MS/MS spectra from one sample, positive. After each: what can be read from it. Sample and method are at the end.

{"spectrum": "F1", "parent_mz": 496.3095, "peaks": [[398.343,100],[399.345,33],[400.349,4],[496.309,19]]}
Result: Best ion formula, uncertain: C27H46NO5S+. Class: Steroids and steroid derivatives. RT 3.6 min.
Assigned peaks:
  398.343 C27H44NO+
  496.309 C27H46NO5S+ precursor

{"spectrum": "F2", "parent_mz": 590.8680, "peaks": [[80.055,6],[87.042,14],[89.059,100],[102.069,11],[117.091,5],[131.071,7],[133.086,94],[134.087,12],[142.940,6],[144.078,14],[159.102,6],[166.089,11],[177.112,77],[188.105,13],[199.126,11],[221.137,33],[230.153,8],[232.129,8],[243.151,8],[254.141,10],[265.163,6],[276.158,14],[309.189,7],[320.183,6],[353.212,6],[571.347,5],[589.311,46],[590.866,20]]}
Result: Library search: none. No formula scored well. By mass alone: 159.102 C8H15O3+, 133.086 C6H13O3+, 131.071 C6H11O3+, 117.091 C6H13O2+, 89.059 C4H9O2+. Often a marker: 133.086 (polyethylene glycol unit), 89.059 (polyethylene glycol unit); isomers are possible. RT 3.6 min.

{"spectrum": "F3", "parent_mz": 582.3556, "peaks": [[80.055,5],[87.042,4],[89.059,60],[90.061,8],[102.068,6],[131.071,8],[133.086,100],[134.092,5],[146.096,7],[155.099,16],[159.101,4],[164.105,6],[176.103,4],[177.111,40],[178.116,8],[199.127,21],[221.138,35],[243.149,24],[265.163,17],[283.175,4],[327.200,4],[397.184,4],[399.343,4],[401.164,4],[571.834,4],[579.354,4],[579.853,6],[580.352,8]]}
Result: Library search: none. No formula scored well. By mass alone: 146.096 C10H12N+, 131.071 C6H11O3+, 89.059 C4H9O2+. Often a marker: 89.059 (polyethylene glycol unit); isomers are possible. RT 3.6 min.

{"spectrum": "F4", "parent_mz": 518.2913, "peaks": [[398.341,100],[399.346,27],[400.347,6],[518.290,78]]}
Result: Best ion formula, uncertain: C27H45NNaO5S+. Another ion of the same compound would help confirm this. RT 3.6 min.

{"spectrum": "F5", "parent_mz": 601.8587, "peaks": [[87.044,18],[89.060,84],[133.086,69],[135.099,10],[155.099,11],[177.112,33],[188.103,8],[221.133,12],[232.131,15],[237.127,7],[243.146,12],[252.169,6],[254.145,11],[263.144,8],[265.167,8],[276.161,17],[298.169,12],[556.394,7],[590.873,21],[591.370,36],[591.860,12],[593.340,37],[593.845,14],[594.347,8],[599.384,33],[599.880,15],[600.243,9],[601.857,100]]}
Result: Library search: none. No formula scored well. By mass alone: 133.086 C6H13O3+, 89.060 C4H9O2+, 87.044 C4H7O2+. Often a marker: 133.086 (polyethylene glycol unit), 89.060 (polyethylene glycol unit); isomers are possible. RT 3.6 min.

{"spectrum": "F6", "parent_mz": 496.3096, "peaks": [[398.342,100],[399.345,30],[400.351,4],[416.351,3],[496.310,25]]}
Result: Best ion formula, uncertain: C27H46NO5S+. Class: Steroids and steroid derivatives. RT 3.6 min.
Assigned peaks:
  398.342 C27H44NO+
  496.310 C27H46NO5S+ precursor

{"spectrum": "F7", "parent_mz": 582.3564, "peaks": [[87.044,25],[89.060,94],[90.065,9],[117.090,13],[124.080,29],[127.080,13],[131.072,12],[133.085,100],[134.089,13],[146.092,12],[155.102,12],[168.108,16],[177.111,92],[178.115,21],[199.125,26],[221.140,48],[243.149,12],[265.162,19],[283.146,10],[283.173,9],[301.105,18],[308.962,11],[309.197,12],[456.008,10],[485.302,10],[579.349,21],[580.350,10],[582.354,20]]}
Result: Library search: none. No formula scored well. By mass alone: 89.060 C4H9O2+, 87.044 C4H7O2+. Often a marker: 89.060 (polyethylene glycol unit); isomers are possible. RT 3.6 min.

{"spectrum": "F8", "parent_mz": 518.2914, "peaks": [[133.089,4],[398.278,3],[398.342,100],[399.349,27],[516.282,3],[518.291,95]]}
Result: Best ion formula, uncertain: C27H45NNaO5S+. RT 3.6 min.

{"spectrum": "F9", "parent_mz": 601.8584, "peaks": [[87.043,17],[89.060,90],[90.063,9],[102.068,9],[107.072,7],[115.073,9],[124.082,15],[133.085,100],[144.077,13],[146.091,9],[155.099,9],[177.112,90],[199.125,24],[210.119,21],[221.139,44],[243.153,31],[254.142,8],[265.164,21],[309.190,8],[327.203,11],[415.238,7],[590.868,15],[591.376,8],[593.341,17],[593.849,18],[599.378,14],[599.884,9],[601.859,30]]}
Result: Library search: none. No formula scored well. By mass alone: 89.060 C4H9O2+, 87.043 C4H7O2+. Often a marker: 89.060 (polyethylene glycol unit); isomers are possible. RT 3.6 min.

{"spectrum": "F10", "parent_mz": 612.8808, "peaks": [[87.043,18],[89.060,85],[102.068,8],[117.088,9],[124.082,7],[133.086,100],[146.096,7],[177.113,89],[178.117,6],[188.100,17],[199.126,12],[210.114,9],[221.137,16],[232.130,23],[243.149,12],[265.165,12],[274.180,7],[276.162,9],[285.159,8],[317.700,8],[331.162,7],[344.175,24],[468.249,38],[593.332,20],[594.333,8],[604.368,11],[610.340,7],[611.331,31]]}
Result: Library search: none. No formula scored well. By mass alone: 146.096 C10H12N+, 133.086 C6H13O3+, 89.060 C4H9O2+, 87.043 C4H7O2+. Often a marker: 133.086 (polyethylene glycol unit), 89.060 (polyethylene glycol unit); isomers are possible. RT 3.6 min.

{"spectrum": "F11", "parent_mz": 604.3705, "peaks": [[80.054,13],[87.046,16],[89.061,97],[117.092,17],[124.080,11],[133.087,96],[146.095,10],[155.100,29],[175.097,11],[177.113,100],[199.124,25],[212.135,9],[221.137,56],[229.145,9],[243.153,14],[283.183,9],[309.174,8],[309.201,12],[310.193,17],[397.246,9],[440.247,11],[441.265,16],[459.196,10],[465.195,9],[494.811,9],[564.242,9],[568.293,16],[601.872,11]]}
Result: Best ion formula, uncertain: C30H54NO11+. RT 3.6 min.

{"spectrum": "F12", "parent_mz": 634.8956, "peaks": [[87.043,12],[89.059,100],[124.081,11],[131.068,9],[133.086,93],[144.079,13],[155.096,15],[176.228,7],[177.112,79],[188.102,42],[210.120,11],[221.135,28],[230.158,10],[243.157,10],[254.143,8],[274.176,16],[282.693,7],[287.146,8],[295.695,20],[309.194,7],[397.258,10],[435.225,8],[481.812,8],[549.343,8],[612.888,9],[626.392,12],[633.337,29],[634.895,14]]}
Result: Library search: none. No formula scored well. By mass alone: 133.086 C6H13O3+, 89.059 C4H9O2+, 87.043 C4H7O2+. Often a marker: 133.086 (polyethylene glycol unit), 89.059 (polyethylene glycol unit); isomers are possible. RT 3.6 min.

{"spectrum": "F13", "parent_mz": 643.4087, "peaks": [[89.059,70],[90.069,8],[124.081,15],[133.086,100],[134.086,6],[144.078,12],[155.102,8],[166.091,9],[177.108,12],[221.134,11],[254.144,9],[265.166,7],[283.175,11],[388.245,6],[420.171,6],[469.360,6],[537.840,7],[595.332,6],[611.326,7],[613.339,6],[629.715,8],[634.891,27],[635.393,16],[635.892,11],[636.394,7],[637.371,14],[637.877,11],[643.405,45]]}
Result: Best ion formula, uncertain: C34H59O11+. This scan alone may not settle the call. RT 3.6 min.
Assigned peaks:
  89.059 C4H9O2+
  133.086 C6H13O3+
  283.175 C12H27O7+
  643.405 C34H59O11+ precursor

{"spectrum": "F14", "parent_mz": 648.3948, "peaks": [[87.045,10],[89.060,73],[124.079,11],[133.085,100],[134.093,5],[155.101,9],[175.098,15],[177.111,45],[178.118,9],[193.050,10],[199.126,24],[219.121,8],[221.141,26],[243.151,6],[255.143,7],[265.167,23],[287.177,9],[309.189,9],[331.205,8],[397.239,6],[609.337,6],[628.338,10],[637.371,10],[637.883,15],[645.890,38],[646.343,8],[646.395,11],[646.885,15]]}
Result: Best ion formula, uncertain: C32H58NO12+. This scan alone may not settle the call. RT 3.7 min.
Assigned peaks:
  87.045 C4H7O2+
  89.060 C4H9O2+
  133.085 C6H13O3+
  177.111 C8H17O4+
  193.050 C10H9O4+
  221.141 C13H19NO2+•
  255.143 C10H23O7+
  265.167 C15H23NO3+•
  287.177 C22H23+
  309.189 C14H29O7+
  331.205 C24H27O+

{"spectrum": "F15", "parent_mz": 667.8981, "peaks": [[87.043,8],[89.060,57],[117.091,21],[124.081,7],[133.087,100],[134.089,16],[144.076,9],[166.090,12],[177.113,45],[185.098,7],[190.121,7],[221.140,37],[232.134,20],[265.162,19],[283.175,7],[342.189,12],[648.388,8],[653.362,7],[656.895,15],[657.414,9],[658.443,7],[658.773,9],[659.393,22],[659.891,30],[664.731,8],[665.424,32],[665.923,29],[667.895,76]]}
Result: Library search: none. No formula scored well. By mass alone: 144.076 C5H10N3O2+, 117.091 C6H13O2+, 89.060 C4H9O2+. Often a marker: 89.060 (polyethylene glycol unit); isomers are possible. RT 3.7 min.

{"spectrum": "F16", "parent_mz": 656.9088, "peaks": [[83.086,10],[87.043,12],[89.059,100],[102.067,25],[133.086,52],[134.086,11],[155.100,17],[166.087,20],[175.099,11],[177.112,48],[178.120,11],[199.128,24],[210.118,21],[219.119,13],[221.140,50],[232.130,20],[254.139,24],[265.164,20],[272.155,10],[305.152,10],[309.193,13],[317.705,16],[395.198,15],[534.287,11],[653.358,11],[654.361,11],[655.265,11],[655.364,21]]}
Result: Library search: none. No formula scored well. By mass alone: 133.086 C6H13O3+, 89.059 C4H9O2+, 83.086 C6H11+. Often a marker: 133.086 (polyethylene glycol unit), 89.059 (polyethylene glycol unit); isomers are possible. RT 3.7 min.

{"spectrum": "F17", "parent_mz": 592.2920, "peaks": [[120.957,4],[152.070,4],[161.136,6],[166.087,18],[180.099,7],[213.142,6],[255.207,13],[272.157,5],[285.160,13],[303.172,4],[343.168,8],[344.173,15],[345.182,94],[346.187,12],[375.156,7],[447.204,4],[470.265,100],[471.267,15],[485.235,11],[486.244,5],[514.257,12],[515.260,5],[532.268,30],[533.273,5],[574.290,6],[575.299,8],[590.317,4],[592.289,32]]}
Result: Likely formula C29H47NO8S ([M+Na]+, ion C29H47NNaO8S+). Another ion of the same compound would help confirm this. RT 3.7 min.
Assigned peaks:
  161.136 C9H21S+
  166.087 C9H12NO2+
  180.099 C8H15NNaO2+
  343.168 C19H28NaO2S+
  344.173 C13H30NO7S+
  486.244 C25H37NNaO7+
  514.257 C27H41NNaO5S+
  532.268 C27H43NNaO6S+
  592.289 C29H47NNaO8S+ precursor

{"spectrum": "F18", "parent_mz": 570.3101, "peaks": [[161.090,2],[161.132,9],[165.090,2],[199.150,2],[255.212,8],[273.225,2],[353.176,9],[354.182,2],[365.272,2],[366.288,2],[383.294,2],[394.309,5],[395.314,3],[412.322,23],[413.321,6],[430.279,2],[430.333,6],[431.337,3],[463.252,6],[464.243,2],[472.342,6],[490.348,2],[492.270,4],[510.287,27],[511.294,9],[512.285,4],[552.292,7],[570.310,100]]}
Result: Likely formula C29H47NO8S ([M+H]+, ion C29H48NO8S+). Class: Steroids and steroid derivatives. RT 3.7 min.
Assigned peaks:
  161.132 C12H17+
  165.090 C10H13O2+
  255.212 C16H31S+
  273.225 C16H33OS+
  353.176 C19H29O4S+
  365.272 C19H41O4S+
  383.294 C26H39O2+
  394.309 C27H40NO+
  395.314 C24H43O4+
  463.252 C26H39O5S+
  472.342 C29H46NO4+
  492.270 C27H40O8+•
  510.287 C27H44NO6S+
  511.294 C27H45NO6S+•
  570.310 C29H48NO8S+ precursor

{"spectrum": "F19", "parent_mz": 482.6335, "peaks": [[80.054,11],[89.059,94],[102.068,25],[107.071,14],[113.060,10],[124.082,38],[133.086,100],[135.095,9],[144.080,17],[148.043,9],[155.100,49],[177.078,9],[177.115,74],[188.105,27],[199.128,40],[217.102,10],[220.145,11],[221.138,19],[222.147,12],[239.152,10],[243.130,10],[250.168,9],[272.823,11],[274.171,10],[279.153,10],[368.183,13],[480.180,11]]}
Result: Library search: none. No formula scored well. By mass alone: 144.080 C10H10N+, 133.086 C6H13O3+, 113.060 C6H9O2+, 107.071 C4H11O3+, 89.059 C4H9O2+. Often a marker: 133.086 (polyethylene glycol unit), 89.059 (polyethylene glycol unit); isomers are possible. RT 3.7 min.

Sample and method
Organism or sample type: Homo sapiens
Acquired on: maXis impact HD
Sample: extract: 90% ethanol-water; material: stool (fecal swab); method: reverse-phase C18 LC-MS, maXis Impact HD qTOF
Project: American Gut Phase 1 - Metabolomics
